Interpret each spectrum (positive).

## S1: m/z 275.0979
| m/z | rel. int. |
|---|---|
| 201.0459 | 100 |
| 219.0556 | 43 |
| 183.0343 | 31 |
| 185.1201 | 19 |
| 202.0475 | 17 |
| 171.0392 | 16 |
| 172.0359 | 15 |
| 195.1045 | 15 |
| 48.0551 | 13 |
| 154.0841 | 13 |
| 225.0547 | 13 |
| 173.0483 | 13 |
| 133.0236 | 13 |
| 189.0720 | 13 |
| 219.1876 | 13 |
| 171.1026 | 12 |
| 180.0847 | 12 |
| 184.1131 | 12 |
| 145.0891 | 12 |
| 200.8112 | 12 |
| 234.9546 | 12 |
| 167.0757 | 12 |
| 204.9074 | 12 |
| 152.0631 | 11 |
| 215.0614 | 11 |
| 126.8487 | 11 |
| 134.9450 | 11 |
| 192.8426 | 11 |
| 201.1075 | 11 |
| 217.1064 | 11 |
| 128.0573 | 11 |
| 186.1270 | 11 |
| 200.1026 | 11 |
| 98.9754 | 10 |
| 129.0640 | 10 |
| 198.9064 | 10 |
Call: Best ion formula, uncertain: C14H16N2O2P+. This scan alone may not settle the call. Eluted at 197 s.

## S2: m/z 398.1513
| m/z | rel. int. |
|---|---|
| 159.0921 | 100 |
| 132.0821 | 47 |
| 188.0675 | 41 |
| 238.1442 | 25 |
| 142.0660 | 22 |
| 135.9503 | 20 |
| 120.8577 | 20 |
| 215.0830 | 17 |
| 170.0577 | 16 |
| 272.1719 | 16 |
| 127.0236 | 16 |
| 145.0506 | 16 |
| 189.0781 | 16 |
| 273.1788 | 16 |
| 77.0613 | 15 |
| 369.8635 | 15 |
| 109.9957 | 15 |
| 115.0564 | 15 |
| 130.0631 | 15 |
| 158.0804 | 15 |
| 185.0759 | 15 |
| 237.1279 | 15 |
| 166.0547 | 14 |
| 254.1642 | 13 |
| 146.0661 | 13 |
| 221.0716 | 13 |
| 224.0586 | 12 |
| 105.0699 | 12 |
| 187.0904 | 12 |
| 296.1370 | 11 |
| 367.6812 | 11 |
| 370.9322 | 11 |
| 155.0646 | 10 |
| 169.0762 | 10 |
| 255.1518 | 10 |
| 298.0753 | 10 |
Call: Best ion formula, uncertain: C17H25N3O6P+. This scan alone may not settle the call. Confidence 0.73. Eluted at 207 s.
Structure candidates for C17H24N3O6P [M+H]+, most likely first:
- CC(C)CC(NP(=O)(O)O)C(=O)NC(Cc1c[nH]c2ccccc12)C(=O)O (0.27)
- CCCCC(NP(=O)(O)O)C(=O)NC(Cc1c[nH]c2ccccc12)C(=O)O (0.05)
- CCC(C)C(NP(=O)(O)O)C(=O)NC(Cc1c[nH]c2ccccc12)C(=O)O (0.05)
- other (0.63)
Fragment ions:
- 77.0613 C3H9O2+
- 105.0699 C8H9+
- 130.0631 C9H8N+
- 132.0821 C9H10N+
- 142.0660 C10H8N+
- 158.0804 C7H12NO3+

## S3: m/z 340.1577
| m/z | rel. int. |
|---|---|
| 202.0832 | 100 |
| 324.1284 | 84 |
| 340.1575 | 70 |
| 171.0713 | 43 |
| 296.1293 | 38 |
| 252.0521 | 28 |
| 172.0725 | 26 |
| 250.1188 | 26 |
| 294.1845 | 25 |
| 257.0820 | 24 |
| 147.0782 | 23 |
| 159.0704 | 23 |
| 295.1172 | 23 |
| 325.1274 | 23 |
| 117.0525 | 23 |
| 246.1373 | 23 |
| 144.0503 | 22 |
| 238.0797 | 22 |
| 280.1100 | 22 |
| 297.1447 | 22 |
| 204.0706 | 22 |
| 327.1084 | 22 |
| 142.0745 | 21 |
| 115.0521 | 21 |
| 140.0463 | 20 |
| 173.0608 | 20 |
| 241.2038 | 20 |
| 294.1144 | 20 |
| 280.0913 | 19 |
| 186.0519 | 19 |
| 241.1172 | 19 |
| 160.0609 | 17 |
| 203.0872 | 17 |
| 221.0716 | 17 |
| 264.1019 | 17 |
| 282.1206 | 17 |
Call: Best ion formula, uncertain: C20H22NO4+. Much of the strong signal is not assigned to this ion. Eluted at 200 s.

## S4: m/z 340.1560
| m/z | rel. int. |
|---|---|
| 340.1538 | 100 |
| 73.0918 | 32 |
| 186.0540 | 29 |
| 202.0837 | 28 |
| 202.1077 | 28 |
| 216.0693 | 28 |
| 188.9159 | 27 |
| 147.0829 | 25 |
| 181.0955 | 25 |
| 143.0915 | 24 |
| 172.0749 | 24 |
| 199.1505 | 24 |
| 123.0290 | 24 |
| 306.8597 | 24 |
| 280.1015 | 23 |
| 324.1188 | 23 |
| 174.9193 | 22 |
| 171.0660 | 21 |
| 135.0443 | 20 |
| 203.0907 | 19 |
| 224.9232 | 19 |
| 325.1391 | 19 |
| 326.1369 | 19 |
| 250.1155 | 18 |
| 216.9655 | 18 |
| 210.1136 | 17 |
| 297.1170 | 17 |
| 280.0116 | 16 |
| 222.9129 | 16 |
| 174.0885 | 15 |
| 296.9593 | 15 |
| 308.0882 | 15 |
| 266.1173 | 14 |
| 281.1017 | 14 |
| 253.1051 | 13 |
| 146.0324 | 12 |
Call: Best ion formula, uncertain: C20H22NO4+. Much of the strong signal is not assigned to this ion. Eluted at 188 s.

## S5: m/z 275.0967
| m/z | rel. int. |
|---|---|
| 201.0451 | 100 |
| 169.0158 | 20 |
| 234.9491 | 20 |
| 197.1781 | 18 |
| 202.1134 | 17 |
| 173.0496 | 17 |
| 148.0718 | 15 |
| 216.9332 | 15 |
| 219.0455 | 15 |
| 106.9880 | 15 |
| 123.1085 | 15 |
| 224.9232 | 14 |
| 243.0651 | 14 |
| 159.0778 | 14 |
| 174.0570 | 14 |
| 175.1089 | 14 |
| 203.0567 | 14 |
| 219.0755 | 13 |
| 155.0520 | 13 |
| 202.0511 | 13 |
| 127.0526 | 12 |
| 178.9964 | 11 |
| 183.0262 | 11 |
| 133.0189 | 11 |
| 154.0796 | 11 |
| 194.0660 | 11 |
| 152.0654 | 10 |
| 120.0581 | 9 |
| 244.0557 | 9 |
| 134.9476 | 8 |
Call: The ion is C14H16N2O2P+. This scan alone may not settle the call. Much of the strong signal is not assigned to this ion. Eluted at 187 s.

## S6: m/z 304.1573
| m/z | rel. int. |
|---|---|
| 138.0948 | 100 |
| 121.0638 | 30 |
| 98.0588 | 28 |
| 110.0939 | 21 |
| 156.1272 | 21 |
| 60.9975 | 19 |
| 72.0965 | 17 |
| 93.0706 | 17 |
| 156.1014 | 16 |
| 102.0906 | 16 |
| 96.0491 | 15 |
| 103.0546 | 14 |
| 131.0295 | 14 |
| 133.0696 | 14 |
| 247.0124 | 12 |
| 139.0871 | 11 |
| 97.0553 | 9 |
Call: C17H22NO4+; most likely C17H21NO4 as [M+H]+. No structure assigned. Much of the strong signal is not assigned to this ion. Eluted at 163 s.

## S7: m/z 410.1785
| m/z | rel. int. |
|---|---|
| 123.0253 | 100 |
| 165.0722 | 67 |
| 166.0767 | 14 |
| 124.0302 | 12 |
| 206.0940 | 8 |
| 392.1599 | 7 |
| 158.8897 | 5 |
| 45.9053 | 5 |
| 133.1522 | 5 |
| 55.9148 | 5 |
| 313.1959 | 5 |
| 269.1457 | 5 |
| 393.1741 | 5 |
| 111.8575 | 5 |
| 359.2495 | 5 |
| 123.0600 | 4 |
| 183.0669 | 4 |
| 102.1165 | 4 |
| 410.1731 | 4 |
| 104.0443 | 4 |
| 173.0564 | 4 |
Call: The ion is C22H24F4NO2+. Likely class: Organooxygen compounds. This scan alone may not settle the call. Confidence 0.98. Eluted at 202 s.
Fragment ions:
- 173.0564 C9H8F3+
- 206.0940 C15H12N+
- 392.1599 C22H22F4NO+ (loss of H2O)
- 410.1731 C22H24F4NO2+ (precursor)

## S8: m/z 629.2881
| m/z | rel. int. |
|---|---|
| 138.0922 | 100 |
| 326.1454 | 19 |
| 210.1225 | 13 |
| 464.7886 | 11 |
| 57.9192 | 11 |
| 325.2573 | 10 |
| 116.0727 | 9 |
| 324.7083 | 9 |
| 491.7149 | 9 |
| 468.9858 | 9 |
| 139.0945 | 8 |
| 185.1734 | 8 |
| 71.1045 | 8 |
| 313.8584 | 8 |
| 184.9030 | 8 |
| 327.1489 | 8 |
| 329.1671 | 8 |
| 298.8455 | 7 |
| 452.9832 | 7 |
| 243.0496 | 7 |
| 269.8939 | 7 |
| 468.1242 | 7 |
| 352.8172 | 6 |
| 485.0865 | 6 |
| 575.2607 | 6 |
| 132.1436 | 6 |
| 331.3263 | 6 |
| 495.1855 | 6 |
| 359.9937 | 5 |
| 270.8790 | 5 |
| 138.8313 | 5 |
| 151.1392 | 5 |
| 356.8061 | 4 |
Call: Best ion formula, uncertain: C34H42N2NaO8+. This ion alone may not settle the call. Confidence 0.69. Eluted at 174 s.
Fragment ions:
- 138.0922 C8H12NO+
- 495.1855 C28H28N2NaO5+

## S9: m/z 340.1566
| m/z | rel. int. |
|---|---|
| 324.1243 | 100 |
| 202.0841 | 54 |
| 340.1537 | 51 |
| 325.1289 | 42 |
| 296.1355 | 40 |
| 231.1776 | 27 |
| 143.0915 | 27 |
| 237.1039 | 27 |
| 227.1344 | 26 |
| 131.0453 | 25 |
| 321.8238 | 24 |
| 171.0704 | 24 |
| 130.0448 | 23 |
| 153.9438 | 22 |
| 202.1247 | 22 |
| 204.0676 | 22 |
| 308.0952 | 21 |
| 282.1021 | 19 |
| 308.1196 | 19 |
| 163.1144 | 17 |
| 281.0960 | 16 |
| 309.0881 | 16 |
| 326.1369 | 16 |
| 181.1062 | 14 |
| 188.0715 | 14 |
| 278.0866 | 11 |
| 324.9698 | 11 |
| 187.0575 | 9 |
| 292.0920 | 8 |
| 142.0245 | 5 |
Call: Tentatively papaverine, COc1ccc(Cc2nccc3cc(OC)c(OC)cc23)cc1OC (C20H21NO4, [M+H]+). Much of the strong signal is not assigned to this ion. Eluted at 187 s.

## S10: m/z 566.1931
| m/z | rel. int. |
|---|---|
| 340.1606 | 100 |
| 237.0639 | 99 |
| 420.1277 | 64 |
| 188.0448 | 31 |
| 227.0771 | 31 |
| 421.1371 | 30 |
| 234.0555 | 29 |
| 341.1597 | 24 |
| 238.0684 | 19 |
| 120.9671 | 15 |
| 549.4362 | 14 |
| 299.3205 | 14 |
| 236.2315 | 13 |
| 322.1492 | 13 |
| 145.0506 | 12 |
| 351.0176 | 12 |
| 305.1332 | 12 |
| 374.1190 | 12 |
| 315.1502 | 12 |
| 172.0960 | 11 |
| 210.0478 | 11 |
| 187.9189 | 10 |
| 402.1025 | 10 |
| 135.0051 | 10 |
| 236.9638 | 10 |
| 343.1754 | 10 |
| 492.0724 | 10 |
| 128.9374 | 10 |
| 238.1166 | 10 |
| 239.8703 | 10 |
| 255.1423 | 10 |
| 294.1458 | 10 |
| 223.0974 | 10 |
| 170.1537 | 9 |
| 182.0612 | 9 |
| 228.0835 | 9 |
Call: The ion is C23H34N3NaO10P+. This ion alone may not settle the call. Confidence 0.95. Eluted at 207 s.
Fragment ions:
- 120.9671 C2H2O4P+
- 170.1537 C10H20NO+
- 182.0612 C12H8NO+
- 255.1423 C10H23O7+

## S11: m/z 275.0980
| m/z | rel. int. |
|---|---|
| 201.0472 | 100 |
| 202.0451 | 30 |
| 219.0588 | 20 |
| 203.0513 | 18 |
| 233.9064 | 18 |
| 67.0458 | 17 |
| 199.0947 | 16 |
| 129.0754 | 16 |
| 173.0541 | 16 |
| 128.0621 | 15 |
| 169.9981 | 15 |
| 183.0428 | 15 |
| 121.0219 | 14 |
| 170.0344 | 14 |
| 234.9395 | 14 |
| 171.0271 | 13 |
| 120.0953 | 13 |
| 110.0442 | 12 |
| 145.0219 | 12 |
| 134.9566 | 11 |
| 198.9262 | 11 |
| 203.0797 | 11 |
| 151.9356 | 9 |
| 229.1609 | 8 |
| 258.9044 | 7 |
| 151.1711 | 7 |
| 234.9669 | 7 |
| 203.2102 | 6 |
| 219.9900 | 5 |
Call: Best ion formula, uncertain: C14H16N2O2P+. This scan alone may not settle the call. Much of the strong signal is not assigned to this ion. Eluted at 192 s.

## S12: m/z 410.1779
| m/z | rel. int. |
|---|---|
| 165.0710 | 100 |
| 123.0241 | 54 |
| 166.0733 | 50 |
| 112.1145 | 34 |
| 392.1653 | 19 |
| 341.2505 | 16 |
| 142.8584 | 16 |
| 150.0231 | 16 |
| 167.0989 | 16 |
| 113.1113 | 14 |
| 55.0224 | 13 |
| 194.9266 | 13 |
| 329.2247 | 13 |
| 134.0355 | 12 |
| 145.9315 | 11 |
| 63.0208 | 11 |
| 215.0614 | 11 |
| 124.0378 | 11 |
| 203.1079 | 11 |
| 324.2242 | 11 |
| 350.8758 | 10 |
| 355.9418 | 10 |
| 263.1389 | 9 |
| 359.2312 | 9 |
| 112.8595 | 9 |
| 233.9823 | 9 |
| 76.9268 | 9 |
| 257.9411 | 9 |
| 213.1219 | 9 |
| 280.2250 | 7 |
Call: Tentatively Trifluperidol, O=C(CCCN1CCC(O)(c2cccc(C(F)(F)F)c2)CC1)c1ccc(F)cc1 (C22H23F4NO2, [M+H]+). Much of the strong signal is not assigned to this ion. Eluted at 195 s.

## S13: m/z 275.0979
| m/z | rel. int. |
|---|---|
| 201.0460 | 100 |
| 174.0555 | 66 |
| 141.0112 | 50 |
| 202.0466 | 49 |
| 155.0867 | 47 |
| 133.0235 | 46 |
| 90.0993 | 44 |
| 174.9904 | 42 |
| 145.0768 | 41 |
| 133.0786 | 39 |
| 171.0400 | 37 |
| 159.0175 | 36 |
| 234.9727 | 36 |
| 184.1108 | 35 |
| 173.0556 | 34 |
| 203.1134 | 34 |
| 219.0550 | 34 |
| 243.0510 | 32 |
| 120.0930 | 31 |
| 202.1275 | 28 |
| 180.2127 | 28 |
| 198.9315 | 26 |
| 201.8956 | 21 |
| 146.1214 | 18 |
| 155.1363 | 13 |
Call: The ion is C14H16N2O2P+. This scan alone may not settle the call. Eluted at 189 s.

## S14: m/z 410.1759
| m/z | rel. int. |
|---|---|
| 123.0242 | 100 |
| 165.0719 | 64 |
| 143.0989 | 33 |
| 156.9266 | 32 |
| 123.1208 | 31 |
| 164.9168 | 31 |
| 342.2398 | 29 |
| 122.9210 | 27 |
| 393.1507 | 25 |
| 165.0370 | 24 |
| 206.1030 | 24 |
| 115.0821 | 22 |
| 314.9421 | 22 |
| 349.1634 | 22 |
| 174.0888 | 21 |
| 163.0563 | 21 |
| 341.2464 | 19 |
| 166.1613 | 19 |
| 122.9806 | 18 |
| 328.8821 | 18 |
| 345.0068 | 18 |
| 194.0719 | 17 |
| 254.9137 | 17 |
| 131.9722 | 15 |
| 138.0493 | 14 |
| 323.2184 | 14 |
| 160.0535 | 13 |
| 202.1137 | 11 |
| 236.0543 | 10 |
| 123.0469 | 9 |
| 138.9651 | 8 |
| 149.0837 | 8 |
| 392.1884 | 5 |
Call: [M+H]+ of C22H23F4NO2: Trifluperidol, O=C(CCCN1CCC(O)(c2cccc(C(F)(F)F)c2)CC1)c1ccc(F)cc1. Much of the strong signal is not assigned to this ion. Eluted at 181 s.

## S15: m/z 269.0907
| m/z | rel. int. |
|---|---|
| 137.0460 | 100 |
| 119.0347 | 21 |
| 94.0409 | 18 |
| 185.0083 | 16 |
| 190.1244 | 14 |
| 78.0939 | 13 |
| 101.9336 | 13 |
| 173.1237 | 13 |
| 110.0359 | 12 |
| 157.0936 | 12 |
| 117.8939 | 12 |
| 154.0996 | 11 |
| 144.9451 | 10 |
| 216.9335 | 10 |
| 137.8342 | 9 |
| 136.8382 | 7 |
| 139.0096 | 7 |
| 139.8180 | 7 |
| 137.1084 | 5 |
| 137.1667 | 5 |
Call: C10H13N4O5+; most likely C10H12N4O5 as [M+H]+. No structure assigned. Confidence 0.88. Eluted at 43 s.
Structure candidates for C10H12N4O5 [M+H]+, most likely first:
- Inosine, O=c1nc[nH]c2c1ncn2C1OC(CO)C(O)C1O (0.29)
- Allopurinol riboside, OCC1OC(n2ncc3c(O)ncnc32)C(O)C1O (0.07)
- other (0.64)
Fragment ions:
- 137.0460 C5H5N4O+
- 137.1084 C8H13N2+

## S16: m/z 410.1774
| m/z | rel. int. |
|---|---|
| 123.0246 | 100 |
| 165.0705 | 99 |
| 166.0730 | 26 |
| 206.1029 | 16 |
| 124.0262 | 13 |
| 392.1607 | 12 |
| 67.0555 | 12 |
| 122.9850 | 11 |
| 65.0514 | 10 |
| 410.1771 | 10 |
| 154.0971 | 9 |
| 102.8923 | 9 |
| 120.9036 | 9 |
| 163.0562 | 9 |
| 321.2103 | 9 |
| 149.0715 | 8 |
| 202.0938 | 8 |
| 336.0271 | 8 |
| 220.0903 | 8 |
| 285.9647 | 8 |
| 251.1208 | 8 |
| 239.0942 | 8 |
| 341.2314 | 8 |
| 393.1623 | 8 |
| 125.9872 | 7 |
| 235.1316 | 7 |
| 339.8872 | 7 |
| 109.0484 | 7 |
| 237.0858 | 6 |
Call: Tentatively Trifluperidol, O=C(CCCN1CCC(O)(c2cccc(C(F)(F)F)c2)CC1)c1ccc(F)cc1 (C22H23F4NO2, [M+H]+). Likely class: Organooxygen compounds. Confidence 0.58. Eluted at 201 s.
Structure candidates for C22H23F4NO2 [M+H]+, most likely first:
- Trifluperidol, O=C(CCCN1CCC(O)(c2cccc(C(F)(F)F)c2)CC1)c1ccc(F)cc1 (0.58)
- O=C(CCCN1CCC(O)(c2ccc(C(F)(F)F)cc2)CC1)c1ccc(F)cc1 (0.06)
- other (0.36)
Fragment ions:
- 67.0555 C5H7+
- 220.0903 C13H12F2N+
- 235.1316 C12H18F3O+
- 237.0858 C14H12F3+
- 392.1607 C22H22F4NO+ (loss of H2O)
- 410.1771 C22H24F4NO2+ (precursor)

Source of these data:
Acquired on: maXis
Study design: A library of known pharmacologically active compounds was pooled by plate row and analysed by LC-MS/MS to build reference spectra for a spectral library. Each run holds a pool of compounds from one library stock plate, with no biological comparison.
Preparation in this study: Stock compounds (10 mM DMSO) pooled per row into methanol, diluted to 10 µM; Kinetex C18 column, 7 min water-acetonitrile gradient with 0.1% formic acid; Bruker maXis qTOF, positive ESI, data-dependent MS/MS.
Dose: 10 µM
Run type: standard
Extract: methanol
Title: NIH Pharmacologically Active Library
